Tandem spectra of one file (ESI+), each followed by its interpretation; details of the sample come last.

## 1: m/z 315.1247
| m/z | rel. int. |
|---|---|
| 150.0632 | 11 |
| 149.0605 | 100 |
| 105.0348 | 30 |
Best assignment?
Likely Diethylene glycol dibenzoate, O=C(OCCOCCOC(=O)c1ccccc1)c1ccccc1 or a close isomer (C18H18O5, [M+H]+). Confidence 0.89. Retention 473 s.
Peaks:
- 149.0605 C9H9O2+
- 105.0348 C7H5O+
Ranked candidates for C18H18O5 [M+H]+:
- Diethylene glycol dibenzoate, O=C(OCCOCCOC(=O)c1ccccc1)c1ccccc1: 45%
- not listed: 55%

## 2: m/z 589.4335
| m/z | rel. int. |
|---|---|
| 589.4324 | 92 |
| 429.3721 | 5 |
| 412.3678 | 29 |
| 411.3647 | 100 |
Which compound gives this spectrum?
Tentative composition C30H62NaO9+. This ion alone may not settle the call. Confidence 0.52. Retention 476 s.

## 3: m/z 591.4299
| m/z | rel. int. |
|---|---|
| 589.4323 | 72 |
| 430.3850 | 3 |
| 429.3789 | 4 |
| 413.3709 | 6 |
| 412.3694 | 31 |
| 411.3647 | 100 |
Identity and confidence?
Tentative composition C35H59O7+. A better scan would help confirm this. Retention 478 s.

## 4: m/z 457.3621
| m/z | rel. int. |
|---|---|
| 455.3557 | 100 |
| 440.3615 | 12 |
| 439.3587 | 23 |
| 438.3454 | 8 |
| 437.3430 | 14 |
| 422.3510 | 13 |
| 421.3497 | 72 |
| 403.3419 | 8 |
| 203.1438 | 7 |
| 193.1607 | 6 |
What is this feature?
Tentative composition C30H47O3+. What was isolated is the M+2 isotope of that ion. Retention 481 s.

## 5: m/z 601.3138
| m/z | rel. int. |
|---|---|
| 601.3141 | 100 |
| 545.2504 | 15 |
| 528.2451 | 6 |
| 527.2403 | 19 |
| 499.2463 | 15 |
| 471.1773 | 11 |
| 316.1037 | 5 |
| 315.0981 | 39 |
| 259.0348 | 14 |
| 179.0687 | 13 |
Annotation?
Likely formula C28H51O10P ([M+Na]+, ion C28H51NaO10P+). A better scan would help confirm this. Confidence 0.78. Retention 492 s.
Peaks:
- 601.3141 C28H51NaO10P+ (precursor)
- 545.2504 C24H43NaO10P+ (C4H8 lost)
- 527.2403 C24H41NaO9P+ (C4H10O lost)
- 471.1773 C20H33NaO9P+

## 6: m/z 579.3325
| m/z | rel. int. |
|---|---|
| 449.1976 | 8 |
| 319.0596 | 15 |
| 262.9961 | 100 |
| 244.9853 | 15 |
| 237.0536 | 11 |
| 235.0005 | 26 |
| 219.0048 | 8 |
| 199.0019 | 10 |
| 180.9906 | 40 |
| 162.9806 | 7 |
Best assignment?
Likely formula C28H51O10P ([M+H]+, ion C28H52O10P+). A better scan would help confirm this. Confidence 0.78. Retention 493 s.
Peaks:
- 449.1976 C20H34O9P+
- 244.9853 C8H6O7P+
- 219.0048 C7H8O6P+
- 180.9906 C4H6O6P+
- 162.9806 C4H4O5P+
Ranked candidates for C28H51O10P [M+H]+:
- CCCCOC(=O)CC(C(=O)OCCCC)P(=O)(OCCCC)C(CC(=O)OCCCC)C(=O)OCCCC (in silico): 13%
- not listed: 87%

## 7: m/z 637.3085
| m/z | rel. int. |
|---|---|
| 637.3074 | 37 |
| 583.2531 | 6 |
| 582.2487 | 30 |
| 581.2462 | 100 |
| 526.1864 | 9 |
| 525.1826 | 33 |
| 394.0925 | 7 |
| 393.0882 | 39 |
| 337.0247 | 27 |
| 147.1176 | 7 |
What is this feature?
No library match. Ranked ion formulas (unconfirmed): C29H49O15+ (94% of fragment height). Losses from the precursor: C4H8 to 581.2462. Retention 495 s.

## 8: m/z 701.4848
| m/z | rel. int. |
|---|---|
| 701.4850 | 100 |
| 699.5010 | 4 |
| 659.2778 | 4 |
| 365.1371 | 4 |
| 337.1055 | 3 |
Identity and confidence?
Tentative composition C36H70NaO11+. A better scan would help confirm this. Retention 506 s.

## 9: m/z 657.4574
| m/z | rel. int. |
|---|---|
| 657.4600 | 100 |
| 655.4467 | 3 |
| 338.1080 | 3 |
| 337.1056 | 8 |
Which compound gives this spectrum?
Ion formula C34H66NaO10+; adduct and structure open. This ion alone may not settle the call. Retention 507 s.

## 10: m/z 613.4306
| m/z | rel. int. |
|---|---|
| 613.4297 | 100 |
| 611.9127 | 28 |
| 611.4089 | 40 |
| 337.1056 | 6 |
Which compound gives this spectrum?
Ion formula C32H62NaO9+; adduct and structure open. This ion alone may not settle the call. Retention 510 s.

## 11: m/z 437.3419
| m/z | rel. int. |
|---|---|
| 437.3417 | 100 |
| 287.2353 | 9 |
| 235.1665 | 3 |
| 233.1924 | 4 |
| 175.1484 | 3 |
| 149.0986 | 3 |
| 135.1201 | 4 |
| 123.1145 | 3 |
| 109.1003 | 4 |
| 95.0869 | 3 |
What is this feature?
Ion formula C30H45O2+; adduct and structure open. A better scan would help confirm this. Confidence 0.97. Retention 532 s.
Peaks:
- 437.3417 C30H45O2+ (precursor)
- 287.2353 C20H31O+
- 233.1924 C16H25O+
- 175.1484 C13H19+
- 109.1003 C8H13+
- 95.0869 C7H11+
Ranked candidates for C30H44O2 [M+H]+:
- CC1CCC2(C)CCC3(C)C(=CC(=O)C4C5(C)C=CC(=O)C(C)(C)C5CCC43C)C2C1C (in silico): 9%
- CC1(C)CCC2(C)CCC3(C)C(=CC(=O)C4C5(C)C=CC(=O)C(C)(C)C5CCC43C)C2C1 (in silico): 7%
- not listed: 84%

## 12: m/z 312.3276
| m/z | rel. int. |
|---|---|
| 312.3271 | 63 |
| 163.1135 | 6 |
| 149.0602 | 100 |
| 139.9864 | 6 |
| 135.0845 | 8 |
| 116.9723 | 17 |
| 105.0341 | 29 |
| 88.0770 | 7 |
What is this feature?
Ion formula C20H42NO+; adduct and structure open. A better scan would help confirm this. Some main peaks are unassigned, so the spectrum may be mixed. Retention 532 s.

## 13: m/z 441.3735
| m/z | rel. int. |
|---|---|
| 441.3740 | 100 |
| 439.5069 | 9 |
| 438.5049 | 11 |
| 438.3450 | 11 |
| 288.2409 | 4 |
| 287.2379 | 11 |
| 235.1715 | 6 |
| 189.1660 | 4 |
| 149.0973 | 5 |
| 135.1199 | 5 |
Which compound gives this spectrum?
Likely formula C30H48O2 ([M+H]+, ion C30H49O2+). Retention 535 s.

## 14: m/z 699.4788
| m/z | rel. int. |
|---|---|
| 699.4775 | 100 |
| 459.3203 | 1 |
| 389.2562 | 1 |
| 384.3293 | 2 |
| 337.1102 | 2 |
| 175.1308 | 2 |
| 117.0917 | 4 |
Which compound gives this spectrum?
Tentative composition C38H69NO8P+. What was isolated is the M+1 isotope of that ion. Retention 538 s.

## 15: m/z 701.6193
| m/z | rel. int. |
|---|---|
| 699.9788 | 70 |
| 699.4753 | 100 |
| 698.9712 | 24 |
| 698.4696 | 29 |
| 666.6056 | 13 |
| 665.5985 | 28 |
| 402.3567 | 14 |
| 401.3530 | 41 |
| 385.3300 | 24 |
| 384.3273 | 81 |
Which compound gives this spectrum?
Tentative composition C44H81N2O4+. Retention 543 s.

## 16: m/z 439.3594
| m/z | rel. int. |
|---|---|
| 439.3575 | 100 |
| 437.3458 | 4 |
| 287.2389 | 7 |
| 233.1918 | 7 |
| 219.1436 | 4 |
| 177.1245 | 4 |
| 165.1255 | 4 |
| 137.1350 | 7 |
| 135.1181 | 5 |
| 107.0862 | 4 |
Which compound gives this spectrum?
Ion formula C30H47O2+; adduct and structure open. A better scan would help confirm this. Confidence 0.96. Retention 544 s.
Peaks:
- 439.3575 C30H47O2+ (precursor)
- 287.2389 C20H31O+
- 233.1918 C16H25O+
- 135.1181 C10H15+
- 107.0862 C8H11+

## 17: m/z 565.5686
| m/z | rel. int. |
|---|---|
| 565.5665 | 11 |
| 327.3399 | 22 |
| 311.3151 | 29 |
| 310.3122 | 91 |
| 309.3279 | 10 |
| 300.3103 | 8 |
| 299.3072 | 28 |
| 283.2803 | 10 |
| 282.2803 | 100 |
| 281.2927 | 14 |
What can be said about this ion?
Likely N-[2-(hexadecanoylamino)ethyl]octadecanamide, CCCCCCCCCCCCCCCCCC(=O)NCCNC(=O)CCCCCCCCCCCCCCC or a close isomer (C36H72N2O2, [M+H]+). Confidence 0.73. Retention 552 s.
Peaks:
- 565.5665 C36H73N2O2+ (precursor)
- 327.3399 C20H43N2O+
- 310.3122 C20H40NO+
- 309.3279 C20H41N2+
- 299.3072 C18H39N2O+
- 282.2803 C18H36NO+
- 281.2927 C18H37N2+
Ranked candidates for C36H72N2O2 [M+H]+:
- N-[2-(hexadecanoylamino)ethyl]octadecanamide, CCCCCCCCCCCCCCCCCC(=O)NCCNC(=O)CCCCCCCCCCCCCCC: 73%
- not listed: 27%

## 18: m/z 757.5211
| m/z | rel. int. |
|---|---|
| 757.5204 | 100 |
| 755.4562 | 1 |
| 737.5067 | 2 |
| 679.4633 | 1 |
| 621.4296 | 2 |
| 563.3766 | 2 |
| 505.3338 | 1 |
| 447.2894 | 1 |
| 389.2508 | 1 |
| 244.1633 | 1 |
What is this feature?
Tentative composition C42H75N2NaO6P+. This ion alone may not settle the call. Retention 565 s.

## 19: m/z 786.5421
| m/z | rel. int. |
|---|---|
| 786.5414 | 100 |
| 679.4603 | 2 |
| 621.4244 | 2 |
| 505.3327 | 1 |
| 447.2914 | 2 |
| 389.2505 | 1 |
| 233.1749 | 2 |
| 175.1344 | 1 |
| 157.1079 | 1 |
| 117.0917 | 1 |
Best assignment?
Tentative composition C44H78NNaO7P+. This ion alone may not settle the call. Confidence 0.77. Retention 576 s.
Peaks:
- 786.5414 C44H78NNaO7P+ (precursor)
- 233.1749 C12H25O4+
- 175.1344 C9H19O3+
- 117.0917 C6H13O2+

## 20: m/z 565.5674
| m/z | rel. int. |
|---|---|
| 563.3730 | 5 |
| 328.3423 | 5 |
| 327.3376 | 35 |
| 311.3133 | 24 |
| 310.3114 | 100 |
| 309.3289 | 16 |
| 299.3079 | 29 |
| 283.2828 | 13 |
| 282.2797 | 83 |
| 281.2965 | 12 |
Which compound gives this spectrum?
Likely N-[2-(hexadecanoylamino)ethyl]octadecanamide, CCCCCCCCCCCCCCCCCC(=O)NCCNC(=O)CCCCCCCCCCCCCCC or a close isomer (C36H72N2O2, [M+H]+). Confidence 0.73. Retention 583 s.
Peaks:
- 327.3376 C20H43N2O+
- 310.3114 C20H40NO+
- 309.3289 C20H41N2+
- 299.3079 C18H39N2O+
- 282.2797 C18H36NO+
- 281.2965 C18H37N2+
Ranked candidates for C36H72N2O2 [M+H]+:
- N-[2-(hexadecanoylamino)ethyl]octadecanamide, CCCCCCCCCCCCCCCCCC(=O)NCCNC(=O)CCCCCCCCCCCCCCC: 73%
- not listed: 27%

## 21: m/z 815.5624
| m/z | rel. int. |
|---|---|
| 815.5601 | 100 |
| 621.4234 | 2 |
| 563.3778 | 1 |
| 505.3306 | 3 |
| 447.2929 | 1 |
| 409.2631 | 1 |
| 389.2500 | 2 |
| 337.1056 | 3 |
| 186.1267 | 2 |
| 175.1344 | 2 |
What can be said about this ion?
Tentative composition C46H81NaO8P+. This ion alone may not settle the call. Confidence 0.77. Retention 586 s.
Peaks:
- 815.5601 C46H81NaO8P+ (precursor)
- 175.1344 C9H19O3+

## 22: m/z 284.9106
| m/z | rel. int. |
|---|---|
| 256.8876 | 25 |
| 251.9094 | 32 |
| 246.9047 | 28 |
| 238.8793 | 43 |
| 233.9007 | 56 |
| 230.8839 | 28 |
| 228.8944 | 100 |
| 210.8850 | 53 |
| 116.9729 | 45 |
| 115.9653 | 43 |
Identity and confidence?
Likely inorganic or metal-containing ion. Confidence 0.80. Retention 603 s.

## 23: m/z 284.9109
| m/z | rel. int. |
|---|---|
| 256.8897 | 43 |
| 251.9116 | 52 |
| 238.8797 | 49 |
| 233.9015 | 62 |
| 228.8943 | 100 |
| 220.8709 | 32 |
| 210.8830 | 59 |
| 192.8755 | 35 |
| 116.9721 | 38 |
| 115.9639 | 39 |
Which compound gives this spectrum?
Likely inorganic or metal-containing ion. Confidence 0.80. Retention 625 s.

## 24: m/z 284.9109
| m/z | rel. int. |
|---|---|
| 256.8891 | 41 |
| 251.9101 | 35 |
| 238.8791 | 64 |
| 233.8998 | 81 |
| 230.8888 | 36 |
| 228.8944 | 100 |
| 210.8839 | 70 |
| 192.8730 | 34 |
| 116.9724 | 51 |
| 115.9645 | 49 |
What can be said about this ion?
Likely inorganic or metal-containing ion. Confidence 0.80. Retention 658 s.

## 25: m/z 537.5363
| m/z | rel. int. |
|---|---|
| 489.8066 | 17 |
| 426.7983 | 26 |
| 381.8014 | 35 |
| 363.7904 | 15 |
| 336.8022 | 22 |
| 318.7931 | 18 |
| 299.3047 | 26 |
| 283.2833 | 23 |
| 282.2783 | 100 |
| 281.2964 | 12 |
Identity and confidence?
Tentatively N-[2-(hexadecanoylamino)ethyl]hexadecanamide, CCCCCCCCCCCCCCCC(=O)NCCNC(=O)CCCCCCCCCCCCCCC or a related isomer (C34H68N2O2, [M+H]+). Some main peaks are unassigned, so the spectrum may be mixed. Retention 678 s.

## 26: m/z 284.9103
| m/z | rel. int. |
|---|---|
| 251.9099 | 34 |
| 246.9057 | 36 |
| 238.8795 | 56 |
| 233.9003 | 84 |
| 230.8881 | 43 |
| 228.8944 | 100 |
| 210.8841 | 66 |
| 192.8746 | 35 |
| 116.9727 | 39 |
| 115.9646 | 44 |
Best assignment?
Likely inorganic or metal-containing ion. Confidence 0.80. Retention 691 s.

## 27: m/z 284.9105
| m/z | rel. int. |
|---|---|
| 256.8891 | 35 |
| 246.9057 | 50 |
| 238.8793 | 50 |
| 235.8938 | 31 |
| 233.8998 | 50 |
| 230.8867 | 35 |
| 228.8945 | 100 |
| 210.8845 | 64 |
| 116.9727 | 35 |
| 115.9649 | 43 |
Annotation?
Likely inorganic or metal-containing ion. Confidence 0.80. Retention 722 s.

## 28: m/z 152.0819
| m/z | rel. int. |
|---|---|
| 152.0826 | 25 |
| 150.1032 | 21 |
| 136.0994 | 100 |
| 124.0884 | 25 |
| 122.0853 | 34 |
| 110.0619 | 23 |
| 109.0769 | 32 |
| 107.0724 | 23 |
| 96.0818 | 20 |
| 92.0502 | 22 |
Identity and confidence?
Tentative composition C7H10N3O+. A better scan would help confirm this. Retention 729 s.

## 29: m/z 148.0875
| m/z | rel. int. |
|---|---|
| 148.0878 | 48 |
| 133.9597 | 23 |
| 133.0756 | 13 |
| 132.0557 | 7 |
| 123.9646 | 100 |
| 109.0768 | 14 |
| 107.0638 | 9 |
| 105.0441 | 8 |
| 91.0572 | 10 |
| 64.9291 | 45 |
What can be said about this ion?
Tentative composition C8H10N3+. May be an in-source fragment. Some main peaks are unassigned, so the spectrum may be mixed. Retention 730 s.

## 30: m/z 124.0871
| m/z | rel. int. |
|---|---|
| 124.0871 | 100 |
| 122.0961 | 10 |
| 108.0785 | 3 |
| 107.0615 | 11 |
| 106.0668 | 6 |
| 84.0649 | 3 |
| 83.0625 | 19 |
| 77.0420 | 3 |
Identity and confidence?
Ion formula C6H10N3+; adduct and structure open. Retention 731 s.

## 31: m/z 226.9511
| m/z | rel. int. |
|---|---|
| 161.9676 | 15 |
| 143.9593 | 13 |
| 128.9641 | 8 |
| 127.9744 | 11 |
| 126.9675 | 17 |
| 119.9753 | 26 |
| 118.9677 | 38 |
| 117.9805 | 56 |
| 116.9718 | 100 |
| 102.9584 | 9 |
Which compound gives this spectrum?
Likely inorganic or metal-containing ion. Confidence 0.80. Retention 732 s.

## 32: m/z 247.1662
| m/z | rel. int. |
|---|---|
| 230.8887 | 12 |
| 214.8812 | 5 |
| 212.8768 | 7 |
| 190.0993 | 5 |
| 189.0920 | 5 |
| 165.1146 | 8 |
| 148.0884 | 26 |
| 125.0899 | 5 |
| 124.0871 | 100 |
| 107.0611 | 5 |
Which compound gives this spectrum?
Tentative composition C12H19N6+. Confidence 0.74. Retention 732 s.
Peaks:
- 165.1146 C8H13N4+ (C4H6N2 lost)
- 148.0884 C8H10N3+ (C4H9N3 lost)
- 124.0871 C6H10N3+
- 107.0611 C6H7N2+

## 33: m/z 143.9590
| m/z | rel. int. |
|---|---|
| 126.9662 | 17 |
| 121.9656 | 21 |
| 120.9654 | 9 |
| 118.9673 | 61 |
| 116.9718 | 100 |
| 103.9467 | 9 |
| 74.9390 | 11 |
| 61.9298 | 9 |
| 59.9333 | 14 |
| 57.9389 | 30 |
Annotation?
Likely inorganic or metal-containing ion. Confidence 0.80. Retention 733 s.

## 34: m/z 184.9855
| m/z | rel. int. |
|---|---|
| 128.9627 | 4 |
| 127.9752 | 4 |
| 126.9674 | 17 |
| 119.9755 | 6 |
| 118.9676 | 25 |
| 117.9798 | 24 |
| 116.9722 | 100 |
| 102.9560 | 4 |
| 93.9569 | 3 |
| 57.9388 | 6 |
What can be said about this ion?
Likely inorganic or metal-containing ion. Confidence 0.80. Retention 733 s.

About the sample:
Source: Homo sapiens
Acquired on: maXis
Preparation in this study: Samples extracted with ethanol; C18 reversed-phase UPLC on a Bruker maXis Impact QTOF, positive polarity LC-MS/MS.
Material: skin swab
Method: C18 RP-UPLC maXis Impact positive mode
Clinical group: healthy late preterm infant
Keywords: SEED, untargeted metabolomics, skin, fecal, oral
